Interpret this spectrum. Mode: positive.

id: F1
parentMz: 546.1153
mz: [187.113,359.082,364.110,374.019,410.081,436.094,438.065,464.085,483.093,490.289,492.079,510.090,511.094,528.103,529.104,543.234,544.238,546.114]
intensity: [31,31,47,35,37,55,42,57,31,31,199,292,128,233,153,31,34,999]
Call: Best ion formula, uncertain: C27H20N3O10+. A better scan would help confirm this. (p = 0.64). RT = 273 s.
Assigned peaks: 364.110: C25H16O3+• | 436.094: C25H14N3O5+ | 464.085: C26H14N3O6+ (CH6O4 lost) | 510.090: C27H16N3O8+ (2 H2O lost) | 528.103: C27H18N3O9+ (H2O lost) | 546.114: C27H20N3O10+ precursor

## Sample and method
Organism: Homo sapiens
Instrument: maXis impact HD
This injection: extract: 90% ethanol-water; method: reverse-phase C18 LC-MS, maXis Impact HD qTOF; material: stool (fecal swab)
Dataset: American Gut Phase 1 - Metabolomics
Keywords: human, stool, fecal, metabolome
